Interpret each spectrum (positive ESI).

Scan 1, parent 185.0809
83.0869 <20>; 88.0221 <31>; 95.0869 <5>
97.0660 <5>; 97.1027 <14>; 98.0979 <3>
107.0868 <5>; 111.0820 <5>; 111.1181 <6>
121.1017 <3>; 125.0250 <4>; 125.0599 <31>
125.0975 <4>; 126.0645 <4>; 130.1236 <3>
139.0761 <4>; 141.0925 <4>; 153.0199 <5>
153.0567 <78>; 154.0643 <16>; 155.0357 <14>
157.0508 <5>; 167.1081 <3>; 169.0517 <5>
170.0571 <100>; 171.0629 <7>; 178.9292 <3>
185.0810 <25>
Losses from the precursor: C2H4O2 to 125.0599. Likely formula C9H12O4 ([M+H]+, ion C9H13O4+). Retention time: 0.5 min.

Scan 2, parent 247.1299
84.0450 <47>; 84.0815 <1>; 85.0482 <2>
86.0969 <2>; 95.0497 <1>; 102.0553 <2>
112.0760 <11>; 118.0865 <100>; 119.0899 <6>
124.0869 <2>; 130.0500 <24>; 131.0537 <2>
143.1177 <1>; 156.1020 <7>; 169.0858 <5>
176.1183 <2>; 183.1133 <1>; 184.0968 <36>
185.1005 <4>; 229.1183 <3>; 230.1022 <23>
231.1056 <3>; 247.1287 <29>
Losses from the precursor: C5H7NO3 to 118.0865. Likely gamma-glutamylvaline, CC(C)C(NC(=O)CCC(N)C(=O)O)C(=O)O (C10H18N2O5, [M+H]+). Likely class: Carboxylic acids and derivatives. Retention time: 0.5 min.
Candidates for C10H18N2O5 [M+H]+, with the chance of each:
- gamma-glutamylvaline, CC(C)C(NC(=O)CCC(N)C(=O)O)C(=O)O (0.71)
- 2-amino-5-[[(1S)-1-carboxybutyl]amino]-5-oxopentanoic acid, CCCC(NC(=O)CCC(N)C(=O)O)C(=O)O (0.08)
- other (0.21)

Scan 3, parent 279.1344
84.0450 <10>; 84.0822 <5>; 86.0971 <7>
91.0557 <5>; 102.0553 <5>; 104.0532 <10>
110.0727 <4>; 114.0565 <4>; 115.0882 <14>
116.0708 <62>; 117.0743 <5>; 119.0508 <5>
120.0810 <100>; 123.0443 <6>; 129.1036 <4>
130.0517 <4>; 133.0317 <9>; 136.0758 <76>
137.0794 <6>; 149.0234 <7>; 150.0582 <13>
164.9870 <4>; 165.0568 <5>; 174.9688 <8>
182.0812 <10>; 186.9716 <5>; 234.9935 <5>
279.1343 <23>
[M+H]+ of C14H18N2O4; a weak lead is tyrosyl-proline, NC(Cc1ccc(O)cc1)C(=O)N1CCCC1C(=O)O or something close to it. Retention time: 0.5 min.
Candidates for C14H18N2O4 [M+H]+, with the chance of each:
- tyrosyl-proline, NC(Cc1ccc(O)cc1)C(=O)N1CCCC1C(=O)O (0.27)
- NC(Cc1ccc(O)cc1)C(=O)OC(=O)C1CCCN1 (0.06)
- prolyltyrosine, O=C(O)C(Cc1ccc(O)cc1)NC(=O)C1CCCN1 (0.03)
- other (0.64)

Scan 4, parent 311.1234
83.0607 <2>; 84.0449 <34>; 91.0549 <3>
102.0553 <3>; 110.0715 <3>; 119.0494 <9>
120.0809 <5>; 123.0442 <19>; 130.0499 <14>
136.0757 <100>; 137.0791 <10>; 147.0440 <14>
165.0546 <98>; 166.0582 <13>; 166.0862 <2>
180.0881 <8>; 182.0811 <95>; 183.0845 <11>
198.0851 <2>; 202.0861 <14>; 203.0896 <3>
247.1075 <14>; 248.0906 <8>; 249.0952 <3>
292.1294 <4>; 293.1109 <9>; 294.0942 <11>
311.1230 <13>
Losses from the precursor: CH2O2 + H2O to 247.1075, C5H7NO3 to 182.0811. Likely Glutamyltyrosine, NC(CCC(=O)NC(Cc1ccc(O)cc1)C(=O)O)C(=O)O (C14H18N2O6, [M+H]+). Likely class: Carboxylic acids and derivatives. Retention time: 0.5 min.
Candidates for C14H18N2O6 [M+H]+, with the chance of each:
- Glutamyltyrosine, NC(CCC(=O)NC(Cc1ccc(O)cc1)C(=O)O)C(=O)O (0.87)
- other (0.13)

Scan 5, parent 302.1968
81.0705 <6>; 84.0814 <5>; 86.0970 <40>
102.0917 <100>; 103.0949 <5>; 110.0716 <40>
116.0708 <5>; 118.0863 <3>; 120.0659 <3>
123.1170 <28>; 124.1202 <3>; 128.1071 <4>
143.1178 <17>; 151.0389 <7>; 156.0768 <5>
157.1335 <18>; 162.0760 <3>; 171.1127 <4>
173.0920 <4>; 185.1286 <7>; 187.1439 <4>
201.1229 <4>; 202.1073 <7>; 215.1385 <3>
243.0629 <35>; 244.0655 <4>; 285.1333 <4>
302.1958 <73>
[M+H]+ of C15H27NO5; best candidate, uncertain: CC1(C)CC(OC(=O)CCC(=O)O)CC(C)(C)N1CCO. A better scan would help confirm this. Retention time: 0.6 min.
Candidates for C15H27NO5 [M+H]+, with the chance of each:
- CC1(C)CC(OC(=O)CCC(=O)O)CC(C)(C)N1CCO (0.64)
- other (0.36)

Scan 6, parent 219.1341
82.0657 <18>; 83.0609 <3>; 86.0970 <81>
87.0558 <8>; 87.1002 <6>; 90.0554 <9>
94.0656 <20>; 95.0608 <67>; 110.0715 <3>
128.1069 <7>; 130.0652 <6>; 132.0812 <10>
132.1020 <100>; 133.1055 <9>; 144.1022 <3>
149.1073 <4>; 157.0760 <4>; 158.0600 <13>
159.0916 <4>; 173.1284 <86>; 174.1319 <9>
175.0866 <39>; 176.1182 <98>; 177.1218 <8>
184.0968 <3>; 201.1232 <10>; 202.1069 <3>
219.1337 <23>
Losses from the precursor: H2O to 201.1232, CH2O2 to 173.1284. [M+H]+ of C9H18N2O4; a weak lead is Serylleucine, CC(C)CC(NC(=O)C(N)CO)C(=O)O or something close to it. Likely class: Carboxylic acids and derivatives. Retention time: 0.6 min.

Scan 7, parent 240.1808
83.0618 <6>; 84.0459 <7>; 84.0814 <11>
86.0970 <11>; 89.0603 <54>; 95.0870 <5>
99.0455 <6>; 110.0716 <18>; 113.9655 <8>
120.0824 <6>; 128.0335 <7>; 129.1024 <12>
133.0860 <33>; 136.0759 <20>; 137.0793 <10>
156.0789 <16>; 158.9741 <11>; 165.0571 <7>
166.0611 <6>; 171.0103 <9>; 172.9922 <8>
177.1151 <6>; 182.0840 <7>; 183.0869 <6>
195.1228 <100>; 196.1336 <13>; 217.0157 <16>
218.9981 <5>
Losses from the precursor: C2H7N to 195.1228. Likely 3,6,9,12-Tetraoxatetradecan-1-ol, CCOCCOCCOCCOCCO (C10H22O5, [M+NH4]+). A better scan would help confirm this. Retention time: 0.6 min.
Candidates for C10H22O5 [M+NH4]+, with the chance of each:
- 3,6,9,12-Tetraoxatetradecan-1-ol, CCOCCOCCOCCOCCO (0.72)
- other (0.28)

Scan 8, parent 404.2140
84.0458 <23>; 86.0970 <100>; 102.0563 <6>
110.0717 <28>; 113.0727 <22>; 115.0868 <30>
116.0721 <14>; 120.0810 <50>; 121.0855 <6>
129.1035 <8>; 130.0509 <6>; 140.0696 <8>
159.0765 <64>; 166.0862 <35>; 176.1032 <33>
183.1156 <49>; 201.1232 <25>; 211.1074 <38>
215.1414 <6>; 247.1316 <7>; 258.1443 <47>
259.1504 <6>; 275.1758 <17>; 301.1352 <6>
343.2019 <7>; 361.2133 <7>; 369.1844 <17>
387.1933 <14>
[M+H]+ of C16H29N5O7; a weak lead is CC(C)C(NC(=O)C(N)CCC(=O)O)C(=O)NC(CCCNC(N)=O)C(=O)O or something close to it. Retention time: 0.6 min.
Candidates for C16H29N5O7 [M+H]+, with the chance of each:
- CC(C)C(NC(=O)C(N)CCC(=O)O)C(=O)NC(CCCNC(N)=O)C(=O)O (0.62)
- other (0.38)

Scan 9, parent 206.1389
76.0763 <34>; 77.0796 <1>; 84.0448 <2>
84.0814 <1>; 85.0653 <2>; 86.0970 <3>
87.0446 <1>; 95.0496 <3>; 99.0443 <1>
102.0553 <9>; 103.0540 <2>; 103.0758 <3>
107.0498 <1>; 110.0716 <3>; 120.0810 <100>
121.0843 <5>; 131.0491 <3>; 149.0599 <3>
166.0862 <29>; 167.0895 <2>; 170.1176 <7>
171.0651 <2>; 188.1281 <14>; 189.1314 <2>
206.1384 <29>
Losses from the precursor: H2O to 188.1281. Likely Dexpanthenol, CC(C)(CO)C(O)C(=O)NCCCO (C9H19NO4, [M+H]+). Retention time: 0.6 min.
Candidates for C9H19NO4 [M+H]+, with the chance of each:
- Dexpanthenol, CC(C)(CO)C(O)C(=O)NCCCO (0.74)
- other (0.26)

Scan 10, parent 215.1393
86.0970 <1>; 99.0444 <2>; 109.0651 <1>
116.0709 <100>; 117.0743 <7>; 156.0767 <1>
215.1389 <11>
Best ion formula, uncertain: C10H19N2O3+. Retention time: 0.6 min.

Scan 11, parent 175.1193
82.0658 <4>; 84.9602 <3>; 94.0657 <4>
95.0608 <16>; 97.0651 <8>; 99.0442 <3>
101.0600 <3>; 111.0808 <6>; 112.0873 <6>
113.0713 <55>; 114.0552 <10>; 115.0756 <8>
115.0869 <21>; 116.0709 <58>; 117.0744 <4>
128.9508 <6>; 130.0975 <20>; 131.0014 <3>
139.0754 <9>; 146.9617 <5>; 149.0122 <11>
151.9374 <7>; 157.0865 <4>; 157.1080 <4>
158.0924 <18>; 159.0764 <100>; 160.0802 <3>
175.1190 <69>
Losses from the precursor: NH3 to 158.0924, CH3NO to 130.0975. The ion is C6H15N4O2+. Retention time: 0.6 min.

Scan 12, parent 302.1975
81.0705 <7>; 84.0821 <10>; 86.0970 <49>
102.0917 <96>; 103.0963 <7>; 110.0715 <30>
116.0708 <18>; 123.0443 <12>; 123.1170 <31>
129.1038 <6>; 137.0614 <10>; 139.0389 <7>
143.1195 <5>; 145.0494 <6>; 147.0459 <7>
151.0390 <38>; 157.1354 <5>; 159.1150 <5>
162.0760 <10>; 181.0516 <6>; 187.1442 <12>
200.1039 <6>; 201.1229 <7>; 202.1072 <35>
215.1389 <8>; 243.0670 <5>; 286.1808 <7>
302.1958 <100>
Best ion formula, uncertain: C15H28NO5+. Retention time: 0.6 min.
Candidates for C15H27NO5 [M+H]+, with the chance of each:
- CC1(C)CC(O)CC(C)(C)N1CCOC(=O)CCC(=O)O (0.41)
- CC1(C)CC(OC(=O)CCC(=O)O)CC(C)(C)N1CCO (0.08)
- other (0.51)

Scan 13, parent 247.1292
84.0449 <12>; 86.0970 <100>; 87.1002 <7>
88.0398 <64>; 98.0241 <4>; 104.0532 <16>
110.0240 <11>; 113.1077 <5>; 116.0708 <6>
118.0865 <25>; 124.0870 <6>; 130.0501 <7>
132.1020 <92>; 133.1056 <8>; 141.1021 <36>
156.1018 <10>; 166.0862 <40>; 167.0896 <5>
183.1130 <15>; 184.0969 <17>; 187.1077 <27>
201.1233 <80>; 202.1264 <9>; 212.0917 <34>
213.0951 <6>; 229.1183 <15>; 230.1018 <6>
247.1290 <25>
Losses from the precursor: H2O + NH3 to 212.0917, CH2O2 to 201.1233, C2H4O2 to 187.1077, C5H7NO3 to 118.0865. Likely formula C10H18N2O5 ([M+H]+, ion C10H19N2O5+). Likely class: Carboxylic acids and derivatives. Retention time: 0.7 min.
Candidates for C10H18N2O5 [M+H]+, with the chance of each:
- aspartylleucine, CC(C)CC(NC(=O)C(N)CC(=O)O)C(=O)O (0.30)
- Asp-Ile, CCC(C)C(NC(=O)C(N)CC(=O)O)C(=O)O (0.23)
- other (0.47)

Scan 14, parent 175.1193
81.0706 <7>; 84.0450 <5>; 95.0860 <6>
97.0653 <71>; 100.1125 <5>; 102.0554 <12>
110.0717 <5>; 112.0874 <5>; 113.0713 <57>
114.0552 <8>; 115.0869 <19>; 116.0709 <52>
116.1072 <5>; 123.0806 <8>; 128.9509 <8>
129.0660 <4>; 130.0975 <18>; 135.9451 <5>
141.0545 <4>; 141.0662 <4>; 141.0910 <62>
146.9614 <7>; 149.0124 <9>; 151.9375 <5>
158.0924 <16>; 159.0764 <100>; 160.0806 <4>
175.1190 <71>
Losses from the precursor: NH3 to 158.0924, CH3NO to 130.0975. Likely formula C6H14N4O2 ([M+H]+, ion C6H15N4O2+). Retention time: 0.7 min.

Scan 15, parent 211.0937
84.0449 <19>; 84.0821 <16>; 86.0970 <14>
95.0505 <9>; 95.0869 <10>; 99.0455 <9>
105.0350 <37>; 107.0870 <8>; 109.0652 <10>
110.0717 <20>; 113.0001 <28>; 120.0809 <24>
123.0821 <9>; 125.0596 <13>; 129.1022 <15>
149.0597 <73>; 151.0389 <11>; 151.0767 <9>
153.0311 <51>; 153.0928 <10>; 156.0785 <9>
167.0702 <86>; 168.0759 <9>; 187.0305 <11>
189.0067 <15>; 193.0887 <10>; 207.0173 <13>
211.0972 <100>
Fragments with one fitting formula: 129.1022 C6H13N2O+, 120.0809 C8H10N+. Retention time: 0.7 min.

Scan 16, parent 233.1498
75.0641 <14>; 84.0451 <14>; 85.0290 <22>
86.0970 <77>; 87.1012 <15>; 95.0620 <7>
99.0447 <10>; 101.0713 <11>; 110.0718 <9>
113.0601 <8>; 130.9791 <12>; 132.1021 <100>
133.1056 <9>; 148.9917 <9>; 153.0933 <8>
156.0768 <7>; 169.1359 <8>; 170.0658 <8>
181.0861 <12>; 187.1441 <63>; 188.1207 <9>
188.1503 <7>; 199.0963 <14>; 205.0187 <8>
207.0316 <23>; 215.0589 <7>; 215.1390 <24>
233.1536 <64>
Losses from the precursor: H2O to 215.1390, CH2O2 to 187.1441. Fragments with one fitting formula: 132.1021 C6H14NO2+, 86.0970 C5H12N+, 85.0290 C4H5O2+. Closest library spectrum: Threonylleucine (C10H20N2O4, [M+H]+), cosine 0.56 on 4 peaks; too weak to name it. Retention time: 0.7 min.

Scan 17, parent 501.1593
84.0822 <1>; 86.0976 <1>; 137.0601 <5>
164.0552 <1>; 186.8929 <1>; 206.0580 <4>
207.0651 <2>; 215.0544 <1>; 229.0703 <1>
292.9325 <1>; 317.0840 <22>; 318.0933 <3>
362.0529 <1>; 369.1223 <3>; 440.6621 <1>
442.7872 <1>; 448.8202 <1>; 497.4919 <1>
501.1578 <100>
[M+Na]+ of C20H30O13; a weak lead is COc1cc(OC)c(OC2OC(COC3OCC(O)(CO)C3O)C(O)C(O)C2O)c(OC)c1 or something close to it. Likely class: Organooxygen compounds. Retention time: 0.7 min.

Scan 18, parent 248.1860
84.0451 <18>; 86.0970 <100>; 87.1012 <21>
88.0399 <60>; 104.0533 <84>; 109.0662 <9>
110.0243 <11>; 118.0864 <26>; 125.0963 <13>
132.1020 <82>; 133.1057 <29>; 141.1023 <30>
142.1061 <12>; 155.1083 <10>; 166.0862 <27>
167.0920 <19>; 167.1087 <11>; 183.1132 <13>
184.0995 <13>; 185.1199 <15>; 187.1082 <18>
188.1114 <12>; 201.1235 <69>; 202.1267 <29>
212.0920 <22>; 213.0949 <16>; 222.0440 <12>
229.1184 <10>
Best ion formula, uncertain: C12H26NO4+. A better scan would help confirm this. Much of the strong signal is not assigned to this ion. Retention time: 0.7 min.

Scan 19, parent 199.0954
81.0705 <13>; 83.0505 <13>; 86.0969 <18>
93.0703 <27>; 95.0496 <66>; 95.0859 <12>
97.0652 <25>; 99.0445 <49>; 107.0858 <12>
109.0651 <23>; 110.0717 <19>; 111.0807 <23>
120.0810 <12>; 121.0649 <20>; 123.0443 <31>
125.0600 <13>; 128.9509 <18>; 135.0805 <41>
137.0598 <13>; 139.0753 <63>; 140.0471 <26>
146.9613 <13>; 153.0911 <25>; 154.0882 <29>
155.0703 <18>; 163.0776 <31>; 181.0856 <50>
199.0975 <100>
Losses from the precursor: H2O to 181.0856, CH2O2 to 153.0911, C2H4O2 to 139.0753, CH2O2 + H2O to 135.0805. Fragments with one fitting formula: 135.0805 C9H11O+, 99.0445 C5H7O2+, 95.0496 C6H7O+. Retention time: 0.7 min.

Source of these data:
Listed for the study as a whole: Homo sapiens, environmental samples
Instrument: Orbitrap (Q-Exactive)
Study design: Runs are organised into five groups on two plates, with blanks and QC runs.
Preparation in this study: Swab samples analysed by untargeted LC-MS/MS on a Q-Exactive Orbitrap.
Run details: material: swab
